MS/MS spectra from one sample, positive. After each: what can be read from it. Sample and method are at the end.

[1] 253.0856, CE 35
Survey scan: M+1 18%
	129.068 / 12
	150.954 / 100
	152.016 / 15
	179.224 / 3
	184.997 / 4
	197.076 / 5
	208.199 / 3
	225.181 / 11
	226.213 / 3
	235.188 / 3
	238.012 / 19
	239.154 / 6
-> Best ion formula, uncertain: C16H13O3+. This scan alone may not settle the call. It comes off at 4462 s.

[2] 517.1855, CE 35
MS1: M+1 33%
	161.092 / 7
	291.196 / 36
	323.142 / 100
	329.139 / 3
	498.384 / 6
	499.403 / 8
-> Candidate ion formulas, none certain: C30H29O8+ (48% of fragment height). It comes off at 4922 s.

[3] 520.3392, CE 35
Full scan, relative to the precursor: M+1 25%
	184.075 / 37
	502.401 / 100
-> Best ion formula, uncertain: C26H51NO7P+. Some main peaks are unassigned, so the spectrum may be mixed. It comes off at 5096 s.

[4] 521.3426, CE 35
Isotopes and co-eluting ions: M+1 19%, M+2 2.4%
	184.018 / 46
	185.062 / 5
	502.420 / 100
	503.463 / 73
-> Best ion formula, uncertain: C26H51NO7P+. What was isolated is the M+1 isotope of that ion. It comes off at 4998 s.

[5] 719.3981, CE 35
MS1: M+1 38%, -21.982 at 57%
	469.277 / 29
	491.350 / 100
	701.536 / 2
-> No annotation. It comes off at 5065 s.

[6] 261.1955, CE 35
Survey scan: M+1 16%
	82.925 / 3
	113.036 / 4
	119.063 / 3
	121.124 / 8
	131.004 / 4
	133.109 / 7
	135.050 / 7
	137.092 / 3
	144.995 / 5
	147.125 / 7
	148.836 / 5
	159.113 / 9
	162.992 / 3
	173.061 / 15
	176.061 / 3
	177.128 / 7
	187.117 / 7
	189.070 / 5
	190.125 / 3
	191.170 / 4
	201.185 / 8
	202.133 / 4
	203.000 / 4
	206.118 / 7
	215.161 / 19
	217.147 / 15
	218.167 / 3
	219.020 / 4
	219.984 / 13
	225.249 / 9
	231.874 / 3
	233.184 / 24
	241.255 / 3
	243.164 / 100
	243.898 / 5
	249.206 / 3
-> No confident match or formula. It comes off at 4568 s.

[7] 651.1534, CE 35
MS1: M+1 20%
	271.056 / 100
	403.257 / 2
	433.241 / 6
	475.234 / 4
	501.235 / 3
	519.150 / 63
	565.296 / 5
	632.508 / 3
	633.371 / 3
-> Ion formula C29H31O17+; adduct and structure open. This scan alone may not settle the call. It comes off at 4818 s.

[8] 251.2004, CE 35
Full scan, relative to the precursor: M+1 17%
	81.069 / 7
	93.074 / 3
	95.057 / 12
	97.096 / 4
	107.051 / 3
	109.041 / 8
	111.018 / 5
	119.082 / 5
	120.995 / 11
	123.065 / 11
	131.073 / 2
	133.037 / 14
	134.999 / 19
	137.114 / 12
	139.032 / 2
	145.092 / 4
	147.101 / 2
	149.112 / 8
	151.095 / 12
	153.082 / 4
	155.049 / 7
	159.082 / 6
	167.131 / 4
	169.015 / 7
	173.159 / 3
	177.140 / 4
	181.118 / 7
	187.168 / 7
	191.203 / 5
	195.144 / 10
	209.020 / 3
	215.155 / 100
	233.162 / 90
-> No confident match or formula. It comes off at 4957 s.

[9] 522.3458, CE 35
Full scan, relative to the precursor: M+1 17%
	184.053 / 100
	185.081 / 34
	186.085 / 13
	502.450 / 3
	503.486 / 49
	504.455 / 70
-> Best ion formula, uncertain: C26H51NO7P+. What was isolated is the M+2 isotope of that ion. It comes off at 4880 s.

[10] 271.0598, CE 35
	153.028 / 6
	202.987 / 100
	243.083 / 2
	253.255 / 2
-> Best ion formula, uncertain: C15H11O5+. This scan alone may not settle the call. Some main peaks are unassigned, so the spectrum may be mixed. It comes off at 5191 s.

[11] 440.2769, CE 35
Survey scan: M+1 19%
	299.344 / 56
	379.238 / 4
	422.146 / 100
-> Best ion formula, uncertain: C20H43NO7P+. Some main peaks are unassigned, so the spectrum may be mixed. It comes off at 4717 s.

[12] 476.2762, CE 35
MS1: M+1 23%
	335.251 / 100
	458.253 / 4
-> Best ion formula, uncertain: C23H43NO7P+. It comes off at 4409 s.

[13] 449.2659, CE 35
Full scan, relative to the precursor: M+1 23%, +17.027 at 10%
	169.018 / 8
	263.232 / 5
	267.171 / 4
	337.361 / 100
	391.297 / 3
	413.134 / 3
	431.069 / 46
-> Best ion formula, uncertain: C22H42O7P+. This scan alone may not settle the call. Some main peaks are unassigned, so the spectrum may be mixed. It comes off at 5091 s.

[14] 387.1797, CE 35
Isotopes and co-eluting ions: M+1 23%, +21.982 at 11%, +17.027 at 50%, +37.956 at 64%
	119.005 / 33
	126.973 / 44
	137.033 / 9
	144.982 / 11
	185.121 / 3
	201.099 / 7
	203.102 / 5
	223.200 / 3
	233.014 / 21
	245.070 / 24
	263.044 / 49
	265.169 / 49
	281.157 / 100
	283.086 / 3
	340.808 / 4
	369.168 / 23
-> Best ion formula, uncertain: C22H27O6+. Some main peaks are unassigned, so the spectrum may be mixed. It comes off at 4355 s.

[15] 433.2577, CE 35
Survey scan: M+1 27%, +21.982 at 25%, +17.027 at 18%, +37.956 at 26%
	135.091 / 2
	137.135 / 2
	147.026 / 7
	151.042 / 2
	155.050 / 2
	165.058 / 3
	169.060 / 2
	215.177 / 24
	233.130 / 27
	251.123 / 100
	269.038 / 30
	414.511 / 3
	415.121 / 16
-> Best ion formula, uncertain: C25H37O6+. This scan alone may not settle the call. Some main peaks are unassigned, so the spectrum may be mixed. It comes off at 4944 s.

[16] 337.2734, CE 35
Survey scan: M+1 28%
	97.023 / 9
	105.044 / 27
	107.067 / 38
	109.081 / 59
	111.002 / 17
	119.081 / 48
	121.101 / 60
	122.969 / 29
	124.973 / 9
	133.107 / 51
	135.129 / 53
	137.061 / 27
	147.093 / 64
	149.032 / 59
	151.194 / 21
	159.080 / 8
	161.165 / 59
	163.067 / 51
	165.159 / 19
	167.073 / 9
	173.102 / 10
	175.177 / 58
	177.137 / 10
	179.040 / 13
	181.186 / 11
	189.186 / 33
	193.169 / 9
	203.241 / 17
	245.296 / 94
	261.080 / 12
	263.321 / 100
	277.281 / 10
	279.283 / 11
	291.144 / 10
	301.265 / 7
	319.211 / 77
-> Best ion formula, uncertain: C21H37O3+. Some main peaks are unassigned, so the spectrum may be mixed. It comes off at 5103 s.

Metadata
Listed for the study as a whole: Petroselinum crispum, blank sample
MS platform: LTQ-FT (Thermo Fisher Scientific)
Run details: organism: Petroselinum crispum; cultivar: Paramount; treatment: cultivation shelf grown, 34S labeled; tissue: shoot
Title: LC-MS analysis of parsley
